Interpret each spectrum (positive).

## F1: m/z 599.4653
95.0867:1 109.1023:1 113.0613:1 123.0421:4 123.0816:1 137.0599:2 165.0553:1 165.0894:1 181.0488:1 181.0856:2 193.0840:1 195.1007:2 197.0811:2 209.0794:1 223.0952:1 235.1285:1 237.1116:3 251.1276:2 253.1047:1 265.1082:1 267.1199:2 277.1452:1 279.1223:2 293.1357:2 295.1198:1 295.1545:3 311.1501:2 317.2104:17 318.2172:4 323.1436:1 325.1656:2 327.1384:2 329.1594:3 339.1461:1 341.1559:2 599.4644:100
Tentative composition C36H64NaO5+. This scan alone may not settle the call. Retention time: 648 s.
Peak formulas, by exact mass: m/z 599.4644 C36H64NaO5+ precursor | m/z 317.2104 C18H30NaO3+ | m/z 237.1116 C11H18NaO4+ | m/z 223.0952 C10H16NaO4+ | m/z 195.1007 C9H16NaO3+ | m/z 193.0840 C9H14NaO3+ | m/z 181.0856 C8H14NaO3+ | m/z 181.0488 C7H10NaO4+ | m/z 165.0894 C8H14NaO2+ | m/z 123.0816 C8H11O+ | m/z 123.0421 C5H8NaO2+ | m/z 113.0613 C6H9O2+ | m/z 109.1023 C8H13+ | m/z 95.0867 C7H11+

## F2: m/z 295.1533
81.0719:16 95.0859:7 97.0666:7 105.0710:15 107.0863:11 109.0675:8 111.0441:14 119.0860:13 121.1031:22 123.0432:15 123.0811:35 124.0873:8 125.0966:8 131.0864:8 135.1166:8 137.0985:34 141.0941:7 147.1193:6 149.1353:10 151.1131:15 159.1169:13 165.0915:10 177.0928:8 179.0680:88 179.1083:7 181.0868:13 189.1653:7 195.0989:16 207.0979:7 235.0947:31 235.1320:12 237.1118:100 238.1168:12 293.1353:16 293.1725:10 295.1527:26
Tentative composition C16H23O5+. The call may need more than this one scan. Retention time: 660 s.

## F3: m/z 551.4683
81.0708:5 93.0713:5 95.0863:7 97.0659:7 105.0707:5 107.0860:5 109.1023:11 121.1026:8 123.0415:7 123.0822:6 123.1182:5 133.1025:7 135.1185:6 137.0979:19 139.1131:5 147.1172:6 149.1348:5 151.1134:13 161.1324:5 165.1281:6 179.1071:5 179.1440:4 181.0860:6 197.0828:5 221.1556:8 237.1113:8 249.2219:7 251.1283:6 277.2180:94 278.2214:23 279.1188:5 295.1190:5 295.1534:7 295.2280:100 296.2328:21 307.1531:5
Tentative composition C34H63O5+. Retention time: 646 s.
Peak formulas, by exact mass: m/z 295.2280 C18H31O3+ | m/z 277.2180 C18H29O2+ | m/z 251.1283 C14H19O4+ | m/z 249.2219 C17H29O+ | m/z 221.1556 C14H21O2+ | m/z 197.0828 C10H13O4+ | m/z 181.0860 C10H13O3+ | m/z 179.1440 C12H19O+ | m/z 179.1071 C11H15O2+ | m/z 165.1281 C11H17O+ | m/z 161.1324 C12H17+ | m/z 151.1134 C10H15O+ | m/z 149.1348 C11H17+ | m/z 147.1172 C11H15+ | m/z 139.1131 C9H15O+ | m/z 137.0979 C9H13O+ | m/z 135.1185 C10H15+ | m/z 133.1025 C10H13+ | m/z 123.1182 C9H15+ | m/z 123.0822 C8H11O+ | m/z 121.1026 C9H13+ | m/z 109.1023 C8H13+ | m/z 107.0860 C8H11+ | m/z 105.0707 C8H9+ | m/z 97.0659 C6H9O+ | m/z 95.0863 C7H11+ | m/z 93.0713 C7H9+ | m/z 81.0708 C6H9+

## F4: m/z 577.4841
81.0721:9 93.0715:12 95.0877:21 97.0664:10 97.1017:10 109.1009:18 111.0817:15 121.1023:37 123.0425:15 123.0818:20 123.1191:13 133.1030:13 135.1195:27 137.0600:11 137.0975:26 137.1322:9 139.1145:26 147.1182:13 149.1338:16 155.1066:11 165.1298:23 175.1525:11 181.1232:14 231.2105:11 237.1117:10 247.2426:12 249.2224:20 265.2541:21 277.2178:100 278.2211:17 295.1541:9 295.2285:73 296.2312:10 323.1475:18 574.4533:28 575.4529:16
Tentative composition C36H65O5+. The call may need more than this one scan. Retention time: 642 s.
Peak formulas, by exact mass: m/z 295.2285 C18H31O3+ | m/z 277.2178 C18H29O2+ | m/z 265.2541 C18H33O+ | m/z 249.2224 C17H29O+ | m/z 247.2426 C18H31+ | m/z 231.2105 C17H27+ | m/z 181.1232 C11H17O2+ | m/z 165.1298 C11H17O+ | m/z 155.1066 C9H15O2+ | m/z 149.1338 C11H17+ | m/z 147.1182 C11H15+ | m/z 139.1145 C9H15O+ | m/z 137.1322 C10H17+ | m/z 137.0975 C9H13O+ | m/z 137.0600 C8H9O2+ | m/z 135.1195 C10H15+ | m/z 133.1030 C10H13+ | m/z 123.1191 C9H15+ | m/z 123.0818 C8H11O+ | m/z 121.1023 C9H13+ | m/z 111.0817 C7H11O+ | m/z 109.1009 C8H13+ | m/z 97.1017 C7H13+ | m/z 97.0664 C6H9O+ | m/z 95.0877 C7H11+ | m/z 93.0715 C7H9+ | m/z 81.0721 C6H9+

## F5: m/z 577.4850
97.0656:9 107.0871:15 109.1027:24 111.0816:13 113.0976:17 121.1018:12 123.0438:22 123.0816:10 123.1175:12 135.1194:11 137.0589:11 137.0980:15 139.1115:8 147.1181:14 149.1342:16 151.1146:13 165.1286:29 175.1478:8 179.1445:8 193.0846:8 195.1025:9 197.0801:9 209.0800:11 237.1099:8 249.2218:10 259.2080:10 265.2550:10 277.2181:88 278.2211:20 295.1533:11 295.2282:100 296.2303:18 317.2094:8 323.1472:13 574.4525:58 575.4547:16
Small ions: 151.1146 C10H15O+, 149.1342 C11H17+, 135.1194 C10H15+, 109.1027 C8H13+, 107.0871 C8H11+. Retention time: 643 s.

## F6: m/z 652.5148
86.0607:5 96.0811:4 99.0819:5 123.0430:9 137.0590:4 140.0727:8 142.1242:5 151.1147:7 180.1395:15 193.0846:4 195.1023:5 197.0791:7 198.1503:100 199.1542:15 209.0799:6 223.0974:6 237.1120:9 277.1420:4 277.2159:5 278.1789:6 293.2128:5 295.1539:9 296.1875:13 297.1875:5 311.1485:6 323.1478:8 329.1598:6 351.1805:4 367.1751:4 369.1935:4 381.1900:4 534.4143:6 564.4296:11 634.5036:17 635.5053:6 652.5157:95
Mass differences fit H2O to 634.5036. Small ions: 151.1147 C10H15O+, 86.0607 C4H8NO+. Retention time: 645 s.

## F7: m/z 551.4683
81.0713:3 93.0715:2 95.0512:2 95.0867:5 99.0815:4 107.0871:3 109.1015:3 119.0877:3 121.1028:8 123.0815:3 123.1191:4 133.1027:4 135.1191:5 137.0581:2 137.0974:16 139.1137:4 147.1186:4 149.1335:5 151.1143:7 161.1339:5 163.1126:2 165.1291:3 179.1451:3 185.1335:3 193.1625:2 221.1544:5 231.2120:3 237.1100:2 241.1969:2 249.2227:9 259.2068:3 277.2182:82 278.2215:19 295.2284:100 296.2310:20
Tentative composition C34H63O5+. Retention time: 645 s.
Peak formulas, by exact mass: m/z 295.2284 C18H31O3+ | m/z 277.2182 C18H29O2+ | m/z 249.2227 C17H29O+ | m/z 221.1544 C14H21O2+ | m/z 161.1339 C12H17+ | m/z 151.1143 C10H15O+ | m/z 149.1335 C11H17+ | m/z 139.1137 C9H15O+ | m/z 137.0974 C9H13O+ | m/z 135.1191 C10H15+ | m/z 133.1027 C10H13+ | m/z 121.1028 C9H13+ | m/z 95.0867 C7H11+

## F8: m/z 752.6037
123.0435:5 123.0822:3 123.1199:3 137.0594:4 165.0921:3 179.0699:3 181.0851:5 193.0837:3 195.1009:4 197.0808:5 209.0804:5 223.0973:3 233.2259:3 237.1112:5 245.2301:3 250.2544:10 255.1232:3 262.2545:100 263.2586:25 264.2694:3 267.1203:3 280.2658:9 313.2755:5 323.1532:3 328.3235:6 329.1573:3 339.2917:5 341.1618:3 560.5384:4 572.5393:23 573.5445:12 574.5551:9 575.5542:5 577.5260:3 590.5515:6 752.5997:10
A weak lead: HexCer 38:3;O2, C44H81NO8, [M+H]+. Retention time: 653 s.
Peak formulas, by exact mass: m/z 590.5515 C38H72NO3+ | m/z 573.5445 C42H69+ | m/z 339.2917 C21H39O3+ | m/z 328.3235 C20H42NO2+ | m/z 313.2755 C19H37O3+ | m/z 280.2658 C18H34NO+ | m/z 262.2545 C18H32N+ | m/z 250.2544 C17H32N+ | m/z 197.0808 C10H13O4+ | m/z 137.0594 C8H9O2+

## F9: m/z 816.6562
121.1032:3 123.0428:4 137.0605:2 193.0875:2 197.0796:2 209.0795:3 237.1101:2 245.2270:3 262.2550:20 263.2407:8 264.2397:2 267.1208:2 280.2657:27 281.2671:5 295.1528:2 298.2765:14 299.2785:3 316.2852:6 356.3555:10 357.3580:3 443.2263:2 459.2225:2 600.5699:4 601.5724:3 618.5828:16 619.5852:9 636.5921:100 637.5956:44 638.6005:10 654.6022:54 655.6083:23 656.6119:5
A weak lead: HexCer 40:1;O4, C46H89NO10, [M+H]+. Retention time: 668 s.
Peak formulas, by exact mass: m/z 619.5852 C44H75O+ | m/z 618.5828 C40H76NO3+ | m/z 356.3555 C22H46NO2+ | m/z 316.2852 C18H38NO3+ | m/z 298.2765 C18H36NO2+ | m/z 280.2657 C18H34NO+ | m/z 263.2407 C18H31O+ | m/z 262.2550 C18H32N+

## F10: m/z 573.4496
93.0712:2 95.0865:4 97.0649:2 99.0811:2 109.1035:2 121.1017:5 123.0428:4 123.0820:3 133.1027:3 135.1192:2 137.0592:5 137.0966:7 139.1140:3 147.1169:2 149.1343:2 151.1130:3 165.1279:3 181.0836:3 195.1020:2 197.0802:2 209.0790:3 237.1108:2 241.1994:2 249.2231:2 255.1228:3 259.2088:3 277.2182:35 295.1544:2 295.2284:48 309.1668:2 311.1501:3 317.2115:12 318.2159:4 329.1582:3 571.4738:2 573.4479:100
Tentative composition C34H62NaO5+. This scan alone may not settle the call. Retention time: 645 s.
Peak formulas, by exact mass: m/z 573.4479 C34H62NaO5+ precursor | m/z 317.2115 C18H30NaO3+ | m/z 259.2088 C18H27O+ | m/z 237.1108 C11H18NaO4+ | m/z 197.0802 C8H14NaO4+ | m/z 181.0836 C8H14NaO3+ | m/z 151.1130 C10H15O+ | m/z 149.1343 C11H17+ | m/z 139.1140 C9H15O+ | m/z 137.0592 C6H10NaO2+ | m/z 133.1027 C10H13+ | m/z 123.0820 C8H11O+ | m/z 123.0428 C5H8NaO2+ | m/z 121.1017 C9H13+ | m/z 109.1035 C8H13+ | m/z 99.0811 C6H11O+ | m/z 95.0865 C7H11+ | m/z 93.0712 C7H9+

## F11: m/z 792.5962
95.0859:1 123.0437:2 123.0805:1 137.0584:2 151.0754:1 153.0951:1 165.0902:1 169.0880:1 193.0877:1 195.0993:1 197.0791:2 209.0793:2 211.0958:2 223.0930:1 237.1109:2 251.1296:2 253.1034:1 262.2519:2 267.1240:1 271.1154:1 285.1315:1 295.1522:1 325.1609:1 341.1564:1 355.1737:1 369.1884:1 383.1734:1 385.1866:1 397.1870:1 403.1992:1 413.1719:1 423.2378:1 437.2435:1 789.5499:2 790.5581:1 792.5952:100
A weak lead: HexCer 38:2;O3, C44H83NO9, [M+Na]+. This ion alone may not settle the call. Retention time: 654 s.
Peak formulas, by exact mass: m/z 792.5952 C44H83NNaO9+ precursor | m/z 262.2519 C16H33NNa+ | m/z 237.1109 C11H18NaO4+ | m/z 211.0958 C9H16NaO4+ | m/z 197.0791 C8H14NaO4+ | m/z 195.0993 C9H16NaO3+ | m/z 193.0877 C11H13O3+ | m/z 169.0880 C9H13O3+ | m/z 165.0902 C8H14NaO2+ | m/z 137.0584 C6H10NaO2+ | m/z 95.0859 C7H11+

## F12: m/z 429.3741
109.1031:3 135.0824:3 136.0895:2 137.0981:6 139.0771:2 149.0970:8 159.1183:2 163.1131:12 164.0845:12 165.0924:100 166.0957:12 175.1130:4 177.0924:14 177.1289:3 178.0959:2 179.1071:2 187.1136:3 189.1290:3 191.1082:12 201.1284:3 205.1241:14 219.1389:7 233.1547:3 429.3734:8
C29H49O2+; most likely C29H48O2 as [M+H]+. No structure assigned. Likely class: Prenol lipids. Retention time: 654 s.
Ranked candidates for C29H48O2 [M+H]+: C=C(C)CCCC(C)CCCC(C)CCCC1(C)CCc2c(C)c(O)c(C)c(C)c2O1: 0.30 | C=C(C)C(CCC(C)CCCC(C)C)CCC1(C)CCc2c(C)c(O)c(C)c(C)c2O1: 0.03 | not listed: 0.67
Peak formulas, by exact mass: m/z 429.3734 C29H49O2+ precursor | m/z 219.1389 C14H19O2+ | m/z 205.1241 C13H17O2+ | m/z 191.1082 C12H15O2+ | m/z 177.0924 C11H13O2+ | m/z 175.1130 C12H15O+ | m/z 165.0924 C10H13O2+ | m/z 163.1131 C11H15O+ | m/z 149.0970 C10H13O+ | m/z 137.0981 C9H13O+

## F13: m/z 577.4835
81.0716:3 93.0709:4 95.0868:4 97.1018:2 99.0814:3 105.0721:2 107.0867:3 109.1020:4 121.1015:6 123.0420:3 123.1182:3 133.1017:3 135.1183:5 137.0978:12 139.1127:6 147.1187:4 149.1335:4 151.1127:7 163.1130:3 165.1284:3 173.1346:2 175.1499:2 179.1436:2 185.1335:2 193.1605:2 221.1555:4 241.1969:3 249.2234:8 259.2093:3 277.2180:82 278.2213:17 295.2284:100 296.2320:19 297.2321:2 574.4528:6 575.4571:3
Tentative composition C36H65O5+. The call may need more than this one scan. Retention time: 646 s.
Peak formulas, by exact mass: m/z 295.2284 C18H31O3+ | m/z 277.2180 C18H29O2+ | m/z 249.2234 C17H29O+ | m/z 221.1555 C14H21O2+ | m/z 151.1127 C10H15O+ | m/z 149.1335 C11H17+ | m/z 147.1187 C11H15+ | m/z 139.1127 C9H15O+ | m/z 137.0978 C9H13O+ | m/z 135.1183 C10H15+ | m/z 121.1015 C9H13+ | m/z 109.1020 C8H13+ | m/z 95.0868 C7H11+

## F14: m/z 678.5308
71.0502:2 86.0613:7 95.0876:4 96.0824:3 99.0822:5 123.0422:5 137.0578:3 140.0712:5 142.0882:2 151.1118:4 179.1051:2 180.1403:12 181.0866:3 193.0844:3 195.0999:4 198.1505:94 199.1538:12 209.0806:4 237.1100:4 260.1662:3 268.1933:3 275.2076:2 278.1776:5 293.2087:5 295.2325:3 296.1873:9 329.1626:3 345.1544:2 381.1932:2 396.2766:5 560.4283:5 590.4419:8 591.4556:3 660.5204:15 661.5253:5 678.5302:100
Mass differences fit H2O to 660.5204. Small ions: 86.0613 C4H8NO+. Ranked ion formulas (unconfirmed): C35H72N3O9+ 0.09. Retention time: 648 s.

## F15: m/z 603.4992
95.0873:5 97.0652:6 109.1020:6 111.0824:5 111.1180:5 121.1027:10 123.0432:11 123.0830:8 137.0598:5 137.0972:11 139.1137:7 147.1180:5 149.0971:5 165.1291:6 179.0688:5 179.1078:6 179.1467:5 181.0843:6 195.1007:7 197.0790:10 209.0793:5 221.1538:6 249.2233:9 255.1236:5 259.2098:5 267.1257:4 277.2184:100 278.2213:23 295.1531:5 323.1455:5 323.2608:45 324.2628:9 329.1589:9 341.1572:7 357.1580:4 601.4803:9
C36H68NaO5+; most likely C36H68O5 as [M+Na]+. No structure assigned. This scan alone may not settle the call. Retention time: 674 s.
Ranked candidates for C36H68O5 [M+Na]+: 12-[(Z,12R)-12-hydroxyoctadec-9-enoyl]oxyoctadecanoic acid, CCCCCCC(O)CC=CCCCCCCCC(=O)OC(CCCCCC)CCCCCCCCCCC(=O)O: 0.20 | [(Z,12R)-12-hydroxyoctadec-9-enoyl] 12-hydroxyoctadecanoate, CCCCCCC(O)CC=CCCCCCCCC(=O)OC(=O)CCCCCCCCCCC(O)CCCCCC: 0.06 | not listed: 0.74
Peak formulas, by exact mass: m/z 259.2098 C18H27O+ | m/z 197.0790 C8H14NaO4+ | m/z 195.1007 C9H16NaO3+ | m/z 181.0843 C8H14NaO3+ | m/z 179.1467 C12H19O+ | m/z 179.0688 C8H12NaO3+ | m/z 165.1291 C11H17O+ | m/z 149.0971 C10H13O+ | m/z 147.1180 C11H15+ | m/z 139.1137 C9H15O+ | m/z 137.0972 C9H13O+ | m/z 123.0830 C8H11O+ | m/z 123.0432 C5H8NaO2+ | m/z 121.1027 C9H13+ | m/z 111.1180 C8H15+ | m/z 111.0824 C7H11O+ | m/z 109.1020 C8H13+ | m/z 97.0652 C6H9O+ | m/z 95.0873 C7H11+

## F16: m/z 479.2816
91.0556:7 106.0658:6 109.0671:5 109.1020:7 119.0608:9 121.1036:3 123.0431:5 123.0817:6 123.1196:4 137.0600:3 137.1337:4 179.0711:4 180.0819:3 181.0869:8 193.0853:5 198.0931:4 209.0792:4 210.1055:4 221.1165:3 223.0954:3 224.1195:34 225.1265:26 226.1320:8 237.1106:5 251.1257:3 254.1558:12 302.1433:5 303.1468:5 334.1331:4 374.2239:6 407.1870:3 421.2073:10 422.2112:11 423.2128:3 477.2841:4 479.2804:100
Small ions: 123.1196 C9H15+, 121.1036 C9H13+, 91.0556 C7H7+. Commonly read as 91.0556 (benzyl or tropylium), though other structures fit. Retention time: 654 s.

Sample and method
Source given for the study: food metagenome
Mass spectrometer: maXis
Sample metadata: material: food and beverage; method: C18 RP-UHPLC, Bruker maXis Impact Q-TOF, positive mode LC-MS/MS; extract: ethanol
Data set: Global Foodomics dataset 3500
Keywords: food
Repository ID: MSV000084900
